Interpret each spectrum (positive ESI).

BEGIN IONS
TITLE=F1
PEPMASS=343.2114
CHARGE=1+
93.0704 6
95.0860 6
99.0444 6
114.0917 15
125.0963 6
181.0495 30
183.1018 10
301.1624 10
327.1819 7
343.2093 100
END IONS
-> Low-mass fragments fit 125.0963 C8H13O+, 114.0917 C6H12NO+, 99.0444 C5H7O2+, 95.0860 C7H11+, 93.0704 C7H9+. RT = 207 s

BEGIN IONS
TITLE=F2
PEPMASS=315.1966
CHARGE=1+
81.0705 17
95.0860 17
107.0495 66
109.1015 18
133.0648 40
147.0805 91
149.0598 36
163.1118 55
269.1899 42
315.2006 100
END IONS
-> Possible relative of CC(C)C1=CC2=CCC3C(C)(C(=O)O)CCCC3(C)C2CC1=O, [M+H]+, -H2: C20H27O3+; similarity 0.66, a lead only. Candidate ion formulas, none certain: C20H27O3+, score 0.86. If C20H27O3+: peaks explained: 269.1899 C19H25O+, 163.1118 C11H15O+, 149.0598 C9H9O2+, 147.0805 C10H11O+, 133.0648 C9H9O+, 109.1015 C8H13+, 107.0495 C7H7O+, 95.0860 C7H11+, 81.0705 C6H9+. RT = 208 s

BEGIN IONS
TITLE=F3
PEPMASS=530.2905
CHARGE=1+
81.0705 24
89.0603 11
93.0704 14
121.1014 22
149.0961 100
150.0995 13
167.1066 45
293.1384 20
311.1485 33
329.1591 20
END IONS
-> Low-mass fragments fit 149.0961 C10H13O+, 121.1014 C9H13+, 93.0704 C7H9+, 89.0603 C4H9O2+, 81.0705 C6H9+. RT = 208 s

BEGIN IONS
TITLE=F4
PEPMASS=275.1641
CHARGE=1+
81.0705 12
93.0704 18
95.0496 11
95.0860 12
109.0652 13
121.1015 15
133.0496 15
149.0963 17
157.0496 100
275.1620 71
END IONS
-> Low-mass fragments fit 149.0963 C10H13O+, 121.1015 C9H13+, 109.0652 C7H9O+, 95.0860 C7H11+, 95.0496 C6H7O+, 93.0704 C7H9+, 81.0705 C6H9+. RT = 210 s

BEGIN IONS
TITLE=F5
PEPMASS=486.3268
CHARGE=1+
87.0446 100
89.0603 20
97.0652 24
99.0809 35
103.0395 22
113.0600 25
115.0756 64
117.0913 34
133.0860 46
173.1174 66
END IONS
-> Candidate ion formulas, none certain: C22H48NO10+, score 0.49. Low-mass fragments fit 173.1174 C9H17O3+, 117.0913 C6H13O2+, 115.0756 C6H11O2+, 113.0600 C6H9O2+, 103.0395 C4H7O3+, 99.0809 C6H11O+, 97.0652 C6H9O+, 89.0603 C4H9O2+, 87.0446 C4H7O2+. Possible markers: 89.0603 (polyethylene glycol unit). RT = 211 s

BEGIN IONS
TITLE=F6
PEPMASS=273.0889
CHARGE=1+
98.9846 7 H4O4P+ (C12H14O lost)
115.0545 6 C9H7+ (C3H11O5P lost)
117.0702 12 C9H9+ (C3H9O5P lost)
175.0155 56 C6H8O4P+ (C6H10O lost)
187.0155 64 C7H8O4P+ (C5H10O lost)
188.0187 6
205.0259 5 C7H10O5P+ (C5H8 lost)
215.0468 100 C9H12O4P+ (C3H6O lost)
216.0503 11
273.0880 5 C12H18O5P+ (precursor)
END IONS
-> Tentative composition C12H18O5P+. Estimated probability 0.78. RT = 212 s

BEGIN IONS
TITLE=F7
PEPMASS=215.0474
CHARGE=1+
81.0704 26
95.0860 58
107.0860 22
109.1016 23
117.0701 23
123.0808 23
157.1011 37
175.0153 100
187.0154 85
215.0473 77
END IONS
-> Tentative composition C9H12O4P+. The call may need more than this one scan. RT = 213 s

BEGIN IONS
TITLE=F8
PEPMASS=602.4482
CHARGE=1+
75.0447 52 C3H7O2+
99.0809 27 C6H11O+
113.0599 30 C6H9O2+
115.0756 82 C6H11O2+
117.0912 61 C6H13O2+
133.0860 100
173.1172 64 C9H17O3+
175.1330 19 C9H19O3+
191.1277 52 C9H19O4+
249.1693 27 C12H25O5+
END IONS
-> Tentative composition C29H64NO11+. Estimated probability 0.53. RT = 216 s

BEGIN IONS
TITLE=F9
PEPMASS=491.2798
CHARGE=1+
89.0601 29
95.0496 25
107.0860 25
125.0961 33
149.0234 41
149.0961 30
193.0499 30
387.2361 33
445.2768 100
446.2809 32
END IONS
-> Low-mass fragments fit 149.0961 C10H13O+, 125.0961 C8H13O+, 107.0860 C8H11+, 95.0496 C6H7O+, 89.0601 C4H9O2+. Possible markers: 89.0601 (polyethylene glycol unit). RT = 217 s

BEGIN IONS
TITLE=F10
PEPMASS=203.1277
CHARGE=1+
83.0861 55 C6H11+ (C4H8O4 lost)
97.1017 78 C7H13+ (C3H6O4 lost)
107.0859 33 C8H11+ (C2H8O4 lost)
111.0808 28 C7H11O+ (C3H8O3 lost)
125.0963 100 C8H13O+ (C2H6O3 lost)
135.0806 20 C9H11O+ (CH8O3 lost)
139.0755 15 C8H11O2+ (C2H8O2 lost)
153.0909 16 C9H13O2+ (CH6O2 lost)
157.0879 16
203.1273 45 C10H19O4+ (precursor)
END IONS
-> Tentatively COC(=O)CCCCCCCC(=O)O or a related isomer (C10H18O4, [M+H]+). Estimated probability 0.50. RT = 217 s.
Structure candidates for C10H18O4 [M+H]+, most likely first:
0.26 COC(=O)CCCCCCCC(=O)O
0.06 Sebacic acid, O=C(O)CCCCCCCCC(=O)O
0.68 none of these

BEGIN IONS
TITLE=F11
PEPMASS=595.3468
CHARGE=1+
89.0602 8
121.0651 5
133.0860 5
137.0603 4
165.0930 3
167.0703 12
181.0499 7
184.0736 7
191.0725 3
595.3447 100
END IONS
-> Low-mass fragments fit 137.0603 C8H9O2+, 121.0651 C8H9O+, 89.0602 C4H9O2+. Possible markers: 89.0602 (polyethylene glycol unit). RT = 217 s

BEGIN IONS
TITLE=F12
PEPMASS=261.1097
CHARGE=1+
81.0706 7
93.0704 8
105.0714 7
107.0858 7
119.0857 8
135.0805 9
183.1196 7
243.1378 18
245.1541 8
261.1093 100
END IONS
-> Tentative composition C13H18NaO4+. RT = 219 s

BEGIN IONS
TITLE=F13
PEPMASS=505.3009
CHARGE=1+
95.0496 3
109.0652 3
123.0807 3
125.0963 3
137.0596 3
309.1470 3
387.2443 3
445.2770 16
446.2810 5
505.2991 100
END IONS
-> Low-mass fragments fit 125.0963 C8H13O+, 123.0807 C8H11O+, 109.0652 C7H9O+, 95.0496 C6H7O+. RT = 220 s

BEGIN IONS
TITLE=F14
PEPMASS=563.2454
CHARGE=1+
81.0705 10 C6H9+
93.0704 12 C7H9+
123.1170 12 C9H15+
149.0961 43 C10H13O+
259.0967 13 C15H15O4+
277.1069 100 C15H17O5+
301.1074 14 C17H17O5+
379.1385 21 C19H23O8+ (C10H16O3 lost)
545.2370 12 C29H37O10+ (H2O lost)
547.2518 11
END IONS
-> Tentatively CC(C)Cc1cc(=O)c2c(O)cc(O)c(C3OC(CO)C(O)C(O)C3OC(=O)C3=CCC(C(C)(C)O)CC3)c2o1 (C29H38O11, [M+H]+). Estimated probability 0.68. RT = 223 s.
Structure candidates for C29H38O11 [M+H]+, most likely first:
0.68 CC(C)Cc1cc(=O)c2c(O)cc(O)c(C3OC(CO)C(O)C(O)C3OC(=O)C3=CCC(C(C)(C)O)CC3)c2o1
0.32 none of these

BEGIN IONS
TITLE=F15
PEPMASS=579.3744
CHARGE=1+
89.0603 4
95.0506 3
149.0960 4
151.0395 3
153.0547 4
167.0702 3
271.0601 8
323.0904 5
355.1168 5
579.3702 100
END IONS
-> Low-mass fragments fit 153.0547 C8H9O3+, 89.0603 C4H9O2+. Possible markers: 89.0603 (polyethylene glycol unit). RT = 227 s

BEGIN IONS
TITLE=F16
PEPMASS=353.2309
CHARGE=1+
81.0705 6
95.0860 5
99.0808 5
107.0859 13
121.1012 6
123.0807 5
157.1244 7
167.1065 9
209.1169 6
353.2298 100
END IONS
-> Low-mass fragments fit 123.0807 C8H11O+, 121.1012 C9H13+, 107.0859 C8H11+, 99.0808 C6H11O+, 95.0860 C7H11+, 81.0705 C6H9+. RT = 228 s

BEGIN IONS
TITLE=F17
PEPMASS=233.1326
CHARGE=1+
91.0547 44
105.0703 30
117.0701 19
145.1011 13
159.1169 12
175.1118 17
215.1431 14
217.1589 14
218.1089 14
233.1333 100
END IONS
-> Composition C18H17+; not identified further. RT = 229 s

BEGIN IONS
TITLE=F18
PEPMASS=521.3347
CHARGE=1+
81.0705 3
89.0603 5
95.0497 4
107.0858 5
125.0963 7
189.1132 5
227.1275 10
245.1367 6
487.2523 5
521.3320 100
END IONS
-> Low-mass fragments fit 125.0963 C8H13O+, 107.0858 C8H11+, 95.0497 C6H7O+, 89.0603 C4H9O2+, 81.0705 C6H9+. Possible markers: 89.0603 (polyethylene glycol unit). RT = 229 s

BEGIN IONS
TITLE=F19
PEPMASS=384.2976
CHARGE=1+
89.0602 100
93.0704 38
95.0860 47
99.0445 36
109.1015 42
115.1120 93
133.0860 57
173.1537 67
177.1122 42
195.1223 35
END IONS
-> Low-mass fragments fit 173.1537 C10H21O2+, 115.1120 C7H15O+, 109.1015 C8H13+, 99.0445 C5H7O2+, 95.0860 C7H11+, 93.0704 C7H9+, 89.0602 C4H9O2+. Possible markers: 89.0602 (polyethylene glycol unit). RT = 230 s

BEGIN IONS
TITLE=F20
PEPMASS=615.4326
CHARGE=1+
75.0447 64 C3H7O2+
97.0652 27 C6H9O+
99.0809 29 C6H11O+
113.0600 36 C6H9O2+
115.0756 94 C6H11O2+
117.0912 69 C6H13O2+
133.0860 100
173.1172 61 C9H17O3+
175.1330 19 C9H19O3+
191.1277 38 C9H19O4+
END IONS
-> Tentatively CC(O)COC(C)COC(C)COC(COCC(C)OCC(C)OC(C)CO)COCC(C)OCC(C)OC(C)CO or a related isomer (C30H62O12, [M+H]+). Estimated probability 0.52. RT = 231 s.
Structure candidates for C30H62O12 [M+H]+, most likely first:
0.07 CC(O)COC(C)COC(C)COCC(COCC(C)OCC(C)OCC(C)O)OCC(C)OCC(C)OCC(C)O
0.05 CC(CO)OCC(C)OCC(C)OCC(C)OCC(C)OCC(C)OCC(C)OCC(C)OCC(C)OCC(O)CO (in silico)
0.04 COCCOCC(O)COC(C)COC(C)COC(C)COC(C)COC(C)COC(C)COC(C)COC(C)CO
0.03 CC(O)COC(C)COC(C)COC(COCC(C)OCC(C)OC(C)CO)COCC(C)OCC(C)OC(C)CO
0.81 none of these

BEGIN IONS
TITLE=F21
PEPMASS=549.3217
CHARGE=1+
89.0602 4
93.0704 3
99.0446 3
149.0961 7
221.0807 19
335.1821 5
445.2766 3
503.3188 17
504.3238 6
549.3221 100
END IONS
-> Low-mass fragments fit 149.0961 C10H13O+, 99.0446 C5H7O2+, 93.0704 C7H9+, 89.0602 C4H9O2+. Possible markers: 89.0602 (polyethylene glycol unit). RT = 231 s

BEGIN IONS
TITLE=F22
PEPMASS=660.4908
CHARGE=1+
75.0447 63 C3H7O2+
97.0654 23 C6H9O+
99.0809 31 C6H11O+
113.0600 30 C6H9O2+
115.0757 91 C6H11O2+
117.0912 69 C6H13O2+
133.0860 100
173.1173 69 C9H17O3+
191.1277 60 C9H19O4+
249.1698 26 C12H25O5+
END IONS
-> Ion C32H70NO12+, likely [M+NH4]+ of C32H66O12; structure open. Estimated probability 0.89. RT = 233 s

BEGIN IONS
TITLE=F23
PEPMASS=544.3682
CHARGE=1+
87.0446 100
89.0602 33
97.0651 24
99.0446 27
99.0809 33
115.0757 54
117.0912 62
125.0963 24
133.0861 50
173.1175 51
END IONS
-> Candidate ion formulas, none certain: C25H54NO11+, score 0.33. Low-mass fragments fit 173.1175 C9H17O3+, 125.0963 C8H13O+, 117.0912 C6H13O2+, 115.0757 C6H11O2+, 99.0809 C6H11O+, 99.0446 C5H7O2+, 97.0651 C6H9O+, 89.0602 C4H9O2+, 87.0446 C4H7O2+. Possible markers: 89.0602 (polyethylene glycol unit). RT = 234 s

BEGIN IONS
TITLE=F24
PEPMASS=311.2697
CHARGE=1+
81.0705 12 C6H9+
93.0704 15 C7H9+
114.0917 21 C6H12NO+ (C12H23NO lost)
123.1170 14 C9H15+ (C9H20N2O2 lost)
149.0961 22 C10H13O+ (C8H22N2O lost)
197.2014 13 C12H25N2+ (C6H10O2 lost)
293.2584 60 C18H33N2O+ (H2O lost)
294.2641 15
295.1320 20
311.2690 100 C18H35N2O2+ (precursor)
END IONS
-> Composition C18H35N2O2+; not identified further. A better scan would help confirm this. Estimated probability 0.91. RT = 234 s.
Structure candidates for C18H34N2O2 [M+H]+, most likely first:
0.35 1,8-diazacycloicosane-2,9-dione, O=C1CCCCCCCCCCCNC(=O)CCCCCN1
0.65 none of these

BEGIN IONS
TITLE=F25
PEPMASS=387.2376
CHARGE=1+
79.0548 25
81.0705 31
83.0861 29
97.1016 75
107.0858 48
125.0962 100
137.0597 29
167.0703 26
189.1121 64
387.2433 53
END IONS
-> Candidate ion formulas, none certain: C20H35O7+, score 0.84. Top candidate: [M+H]+ of C20H34O7. If C20H35O7+: fragment formulas: 189.1121 C9H17O4+, 167.0703 C9H11O3+, 137.0597 C8H9O2+, 125.0962 C8H13O+, 107.0858 C8H11+, 97.1016 C7H13+, 83.0861 C6H11+, 81.0705 C6H9+, 79.0548 C6H7+. RT = 234 s

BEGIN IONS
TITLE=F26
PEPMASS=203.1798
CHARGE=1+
81.0705 16 C6H9+ (C9H14 lost)
95.0860 30 C7H11+ (C8H12 lost)
105.0703 26 C8H9+ (C7H14 lost)
109.1015 37 C8H13+ (C7H10 lost)
119.0858 36 C9H11+ (C6H12 lost)
123.1170 18 C9H15+ (C6H8 lost)
133.1012 22
147.1168 53 C11H15+ (C4H8 lost)
149.0233 100
203.1793 61 C15H23+ (precursor)
END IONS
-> Composition C15H23+; not identified further. Estimated probability 0.99. RT = 236 s

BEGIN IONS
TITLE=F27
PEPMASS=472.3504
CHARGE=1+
81.0705 29 C6H9+
89.0603 100 C4H9O2+
95.0859 28 C7H11+
99.0455 34
107.0859 38 C8H11+
109.0653 28 C7H9O+
115.1121 53 C7H15O+
125.0962 40 C8H13O+
133.0861 72
177.1125 35 C8H17O4+
END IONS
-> Ion C22H50NO9+, likely [M+NH4]+ of C22H46O9; structure open. Estimated probability 0.78. RT = 237 s.
Structure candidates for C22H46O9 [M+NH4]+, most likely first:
0.17 CCCCCCOCCOCCOCCOCCOCCOCCOCCOCCO
0.08 CCC(C)CCOCCOCCOCCOCCOCCOCCOCCOCCO
0.75 none of these

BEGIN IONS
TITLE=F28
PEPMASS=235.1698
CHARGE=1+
97.1016 34 C7H13+ (C8H10O2 lost)
99.0445 46 C5H7O2+ (C10H16 lost)
107.0859 35 C8H11+ (C7H12O2 lost)
121.1014 27 C9H13+ (C6H10O2 lost)
125.0963 29 C8H13O+ (C7H10O lost)
147.1168 27 C11H15+ (C4H8O2 lost)
159.1168 54 C12H15+ (C3H8O2 lost)
179.0339 100
217.1589 27 C15H21O+ (H2O lost)
235.1691 53 C15H23O2+ (precursor)
END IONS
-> Composition C15H23O2+; not identified further. Estimated probability 1.00. RT = 238 s

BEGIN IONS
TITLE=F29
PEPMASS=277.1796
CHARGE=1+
91.0547 13 C7H7+ (C10H18O3 lost)
105.0702 13 C8H9+ (C9H16O3 lost)
109.0651 23 C7H9O+ (C10H16O2 lost)
121.1014 25 C9H13+ (C8H12O3 lost)
123.0806 41 C8H11O+ (C9H14O2 lost)
213.1637 19 C16H21+ (CH2O2 + H2O lost)
231.1743 56 C16H23O+ (CH2O2 lost)
232.1776 12
233.1324 18
277.1796 100 C17H25O3+ (precursor)
END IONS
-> Tentatively 13-Keto-8(14)-Podocarpen-18-oic acid, CC1(C(=O)O)CCCC2(C)C3CCC(=O)C=C3CCC12 (C17H24O3, [M+H]+). Estimated probability 0.60. RT = 240 s.
Structure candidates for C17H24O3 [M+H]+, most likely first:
0.60 13-Keto-8(14)-Podocarpen-18-oic acid, CC1(C(=O)O)CCCC2(C)C3CCC(=O)C=C3CCC12
0.40 none of these

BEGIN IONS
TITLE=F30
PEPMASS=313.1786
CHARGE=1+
81.0704 6 C6H9+
95.0860 6 C7H11+
149.0598 10 C9H9O2+ (C11H16O lost)
157.1010 7 C12H13+ (C8H12O3 lost)
159.0804 67 C11H11O+ (C9H14O2 lost)
160.0837 8
185.0961 26 C13H13O+ (C7H12O2 lost)
267.1741 9 C19H23O+ (CH2O2 lost)
269.1898 7 C19H25O+ (CO2 lost)
313.1789 100 C20H25O3+ (precursor)
END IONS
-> Ion C20H25O3+, likely [M+H]+ of C20H24O3; structure open. Estimated probability 0.77. RT = 242 s.
Structure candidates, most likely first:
0.11 Cc1c2c(cc3occc13)C1(C)CCCC(C)(C(=O)O)C1CC2 as [M+H]+
0.03 C=C(CO)c1ccc2c(c1)C(O)CC1C(C)(C(=O)O)CCCC21C as [M+H-H2O]+
0.86 none of these

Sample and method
Source given for the study: environmental samples
Instrument: Q Exactive
Study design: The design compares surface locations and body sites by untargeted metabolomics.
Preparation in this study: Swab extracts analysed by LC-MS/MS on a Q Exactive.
Material: car surface swab
Area: Driver
Data set: MS Human habitat Group 3
Repository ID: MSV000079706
